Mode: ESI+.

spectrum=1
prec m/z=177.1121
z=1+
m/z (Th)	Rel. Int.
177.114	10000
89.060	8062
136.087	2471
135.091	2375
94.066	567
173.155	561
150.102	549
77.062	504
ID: Ion formula C8H17O4+; adduct and structure open. A better scan would help confirm this. Confidence 0.90. Retention time: 702 s.
Peak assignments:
m/z 177.114 C8H17O4+ precursor
m/z 89.060 C4H9O2+ (loss of C4H8O2)

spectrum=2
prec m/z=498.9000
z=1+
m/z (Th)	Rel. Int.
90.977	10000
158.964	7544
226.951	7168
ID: Probably not a sample metabolite as such: salt cluster ion, C7H3O10F6Na6+. Confidence 0.96. Retention time: 707 s.

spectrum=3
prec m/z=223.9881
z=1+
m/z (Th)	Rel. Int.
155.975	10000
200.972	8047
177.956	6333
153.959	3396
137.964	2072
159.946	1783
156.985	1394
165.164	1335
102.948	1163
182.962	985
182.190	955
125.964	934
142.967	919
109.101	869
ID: Reads as inorganic or metal-containing ion. Confidence 0.80. Retention time: 709 s.

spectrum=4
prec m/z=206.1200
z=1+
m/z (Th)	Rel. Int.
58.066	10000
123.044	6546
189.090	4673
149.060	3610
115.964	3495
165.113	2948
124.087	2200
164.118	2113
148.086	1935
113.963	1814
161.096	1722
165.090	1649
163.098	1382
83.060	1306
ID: Fragments with one fitting formula: 58.066 C3H8N+. No formula scored well. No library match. Retention time: 706 s.

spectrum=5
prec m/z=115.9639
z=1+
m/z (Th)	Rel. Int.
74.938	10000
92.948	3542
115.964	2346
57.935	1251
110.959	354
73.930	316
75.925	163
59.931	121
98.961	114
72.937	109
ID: Reads as inorganic or metal-containing ion. Confidence 0.80. Retention time: 710 s.

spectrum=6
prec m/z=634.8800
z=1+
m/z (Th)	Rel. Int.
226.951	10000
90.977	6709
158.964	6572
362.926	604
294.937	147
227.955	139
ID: Reads as inorganic or metal-containing ion. Confidence 0.80. Retention time: 707 s.

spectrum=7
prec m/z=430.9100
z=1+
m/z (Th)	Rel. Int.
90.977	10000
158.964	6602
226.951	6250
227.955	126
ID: Reads as inorganic or metal-containing ion. Confidence 0.80. Retention time: 707 s.

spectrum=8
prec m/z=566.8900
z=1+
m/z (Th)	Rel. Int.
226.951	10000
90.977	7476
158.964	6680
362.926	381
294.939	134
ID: Reads as inorganic or metal-containing ion. Confidence 0.80. Retention time: 707 s.

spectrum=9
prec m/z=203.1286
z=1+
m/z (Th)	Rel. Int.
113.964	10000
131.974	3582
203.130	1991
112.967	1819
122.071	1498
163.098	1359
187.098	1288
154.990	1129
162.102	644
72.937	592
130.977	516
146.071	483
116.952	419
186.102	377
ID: Tentative composition C11H15N4+. A better scan would help confirm this. Much of the strong signal is not assigned to this ion. Retention time: 709 s.

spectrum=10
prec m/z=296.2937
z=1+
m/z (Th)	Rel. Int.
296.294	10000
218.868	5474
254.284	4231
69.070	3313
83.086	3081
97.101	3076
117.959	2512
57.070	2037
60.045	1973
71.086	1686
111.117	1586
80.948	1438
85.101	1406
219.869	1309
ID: Ion formula C19H38NO+; adduct and structure open. A better scan would help confirm this. Confidence 0.95. Retention time: 710 s.
Peak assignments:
m/z 296.294 C19H38NO+ precursor
m/z 254.284 C17H36N+ (loss of C2H2O)
m/z 111.117 C8H15+
m/z 97.101 C7H13+
m/z 85.101 C6H13+
m/z 83.086 C6H11+
m/z 71.086 C5H11+
m/z 69.070 C5H9+
m/z 60.045 C2H6NO+
m/z 57.070 C4H9+

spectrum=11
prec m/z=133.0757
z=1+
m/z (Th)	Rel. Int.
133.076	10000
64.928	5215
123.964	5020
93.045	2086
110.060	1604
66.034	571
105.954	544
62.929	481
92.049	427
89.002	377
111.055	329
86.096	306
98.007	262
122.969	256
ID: Tentative composition C8H9N2+. This spectrum alone may not be enough to confirm it. Retention time: 708 s.

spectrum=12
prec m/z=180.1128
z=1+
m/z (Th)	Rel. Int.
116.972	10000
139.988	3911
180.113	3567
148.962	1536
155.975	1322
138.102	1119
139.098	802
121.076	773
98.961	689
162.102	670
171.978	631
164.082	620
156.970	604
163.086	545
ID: Ion formula C9H14N3O+; adduct and structure open. A better scan would help confirm this. Much of the strong signal is not assigned to this ion. Retention time: 709 s.

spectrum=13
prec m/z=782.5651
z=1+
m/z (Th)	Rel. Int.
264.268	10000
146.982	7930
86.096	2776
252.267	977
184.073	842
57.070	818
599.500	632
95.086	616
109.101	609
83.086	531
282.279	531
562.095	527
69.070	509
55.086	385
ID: Tentative composition C42H82NNaO8P+. Likely class: Glycerophospholipids. A better scan would help confirm this. Confidence 0.88. Retention time: 704 s.
Peak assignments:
m/z 599.500 C37H68NaO4+
m/z 282.279 C18H36NO+
m/z 264.268 C18H34N+
m/z 252.267 C17H34N+
m/z 146.982 C2H5NaO4P+
m/z 109.101 C8H13+
m/z 95.086 C7H11+
m/z 86.096 C5H12N+
m/z 83.086 C6H11+
m/z 69.070 C5H9+
m/z 57.070 C4H9+

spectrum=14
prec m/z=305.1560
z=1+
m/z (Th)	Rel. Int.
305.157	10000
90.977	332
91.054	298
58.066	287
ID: Ion formula C12H26NaO7+; adduct and structure open. This ion alone may not settle the call. Retention time: 703 s.

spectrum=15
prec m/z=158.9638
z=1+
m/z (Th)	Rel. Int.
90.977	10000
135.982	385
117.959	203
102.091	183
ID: Reads as inorganic or metal-containing ion. Confidence 0.80. Retention time: 705 s.

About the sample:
Source: Mus musculus
Acquired on: Q Exactive
Preparation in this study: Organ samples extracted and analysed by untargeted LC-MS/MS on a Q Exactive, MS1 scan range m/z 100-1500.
Sample: sex: female; material: brain
Study: ABX 3D Mouse Plates 22-28
